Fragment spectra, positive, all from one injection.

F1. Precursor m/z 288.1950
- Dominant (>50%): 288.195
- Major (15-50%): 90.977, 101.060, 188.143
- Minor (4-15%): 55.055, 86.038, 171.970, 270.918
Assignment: Best ion formula, uncertain: C18H26NO2+. A better scan would help confirm this. Confidence 0.75. Retention 3.9 min.
Annotated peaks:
55.055 C4H7+
101.060 C5H9O2+
188.143 C13H18N+
288.195 C18H26NO2+ precursor

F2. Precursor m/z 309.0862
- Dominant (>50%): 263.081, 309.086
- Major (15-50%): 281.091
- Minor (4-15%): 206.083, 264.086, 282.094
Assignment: [M+H]+ of C17H12N2O4, probably Flazin, O=C(O)c1cc2c([nH]c3ccccc32)c(-c2ccc(CO)o2)n1. Confidence 0.75. Retention 3.8 min.
Annotated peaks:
263.081 C16H11N2O2+
281.091 C16H13N2O3+
309.086 C17H13N2O4+ precursor
Structure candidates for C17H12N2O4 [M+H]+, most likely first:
Flazin, O=C(O)c1cc2c([nH]c3ccccc32)c(-c2ccc(CO)o2)n1 0.75
not listed 0.25

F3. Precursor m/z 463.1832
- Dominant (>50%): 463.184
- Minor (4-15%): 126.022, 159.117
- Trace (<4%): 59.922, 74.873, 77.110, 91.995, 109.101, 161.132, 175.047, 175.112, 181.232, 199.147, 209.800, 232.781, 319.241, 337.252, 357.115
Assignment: Tentatively Diferuloyl putrescine, COc1cc(C=CC(=O)NCCCCNC(=O)C=Cc2ccc(O)c(OC)c2)ccc1O (C24H28N2O6, [M+Na]+). Class: Cinnamic acids and derivatives. Another ion of the same compound would help confirm this. Confidence 0.53. Retention 3.8 min.
Annotated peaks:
109.101 C8H13+
159.117 C12H15+
161.132 C12H17+
175.047 C7H8N2NaO2+
175.112 C12H15O+
199.147 C15H19+
463.184 C24H28N2NaO6+ precursor

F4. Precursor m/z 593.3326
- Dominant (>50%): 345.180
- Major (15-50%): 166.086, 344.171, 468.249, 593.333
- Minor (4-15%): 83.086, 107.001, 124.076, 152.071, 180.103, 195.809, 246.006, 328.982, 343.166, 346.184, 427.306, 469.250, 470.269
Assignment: Tentatively Urobilinogen, CCC1=C(C)C(Cc2[nH]c(Cc3[nH]c(CC4NC(=O)C(C)=C4CC)c(C)c3CCC(=O)O)c(CCC(=O)O)c2C)NC1=O (C33H44N4O6, [M+H]+). Class: Tetrapyrroles and derivatives. Confidence 0.52. Retention 3.8 min.
Annotated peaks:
83.086 C6H11+
124.076 C7H10NO+
152.071 C8H10NO2+
166.086 C9H12NO2+
343.166 C19H23N2O4+
344.171 C19H24N2O4+•
345.180 C19H25N2O4+
468.249 C26H34N3O5+
470.269 C31H36NO3+
593.333 C33H45N4O6+ precursor
Structure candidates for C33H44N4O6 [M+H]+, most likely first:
Urobilinogen, CCC1=C(C)C(Cc2[nH]c(Cc3[nH]c(CC4NC(=O)C(C)=C4CC)c(C)c3CCC(=O)O)c(CCC(=O)O)c2C)NC1=O 0.52
not listed 0.48

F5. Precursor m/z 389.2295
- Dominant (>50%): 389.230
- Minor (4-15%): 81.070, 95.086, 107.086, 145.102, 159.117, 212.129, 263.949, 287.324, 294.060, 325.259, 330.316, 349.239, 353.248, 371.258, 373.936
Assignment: Best ion formula, uncertain: C21H34NaO5+. Retention 3.8 min.

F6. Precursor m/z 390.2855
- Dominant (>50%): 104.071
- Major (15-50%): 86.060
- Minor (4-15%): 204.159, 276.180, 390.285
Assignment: Tentative formulas, best first: C20H40NO6+ (86% of fragment height). If C20H40NO6+: fragments: 276.180 C13H26NO5+, 204.159 C10H22NO3+, 104.071 C4H10NO2+, 86.060 C4H8NO+. Retention 3.9 min.

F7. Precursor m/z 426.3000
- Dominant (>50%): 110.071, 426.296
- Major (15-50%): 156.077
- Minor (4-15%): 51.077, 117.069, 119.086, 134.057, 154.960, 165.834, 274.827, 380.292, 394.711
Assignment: By mass alone: 119.086 C9H11+, 110.071 C5H8N3+. Commonly read as 110.071 (histidine immonium), though other structures fit. Retention 3.8 min.

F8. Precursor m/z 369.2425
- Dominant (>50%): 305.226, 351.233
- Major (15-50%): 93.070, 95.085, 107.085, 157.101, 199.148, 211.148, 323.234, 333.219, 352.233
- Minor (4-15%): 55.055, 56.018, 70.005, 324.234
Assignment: C24H33O3+; most likely C24H36O5 as [M+H-2H2O]+. No structure assigned. Class: Steroids and steroid derivatives. Confidence 0.75. Retention 3.8 min.
Annotated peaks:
55.055 C4H7+
93.070 C7H9+
95.085 C7H11+
107.085 C8H11+
157.101 C12H13+
199.148 C15H19+
211.148 C16H19+
305.226 C23H29+
351.233 C24H31O2+

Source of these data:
Organism or sample type: Rattus
Mass spectrometer: Q Exactive
Study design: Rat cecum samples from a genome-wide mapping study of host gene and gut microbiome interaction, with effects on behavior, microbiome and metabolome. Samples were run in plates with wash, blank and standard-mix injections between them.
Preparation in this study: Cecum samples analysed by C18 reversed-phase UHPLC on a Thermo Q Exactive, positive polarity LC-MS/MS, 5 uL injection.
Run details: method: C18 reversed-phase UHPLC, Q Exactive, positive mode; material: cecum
Project: SEED - Rat Cecum
MassIVE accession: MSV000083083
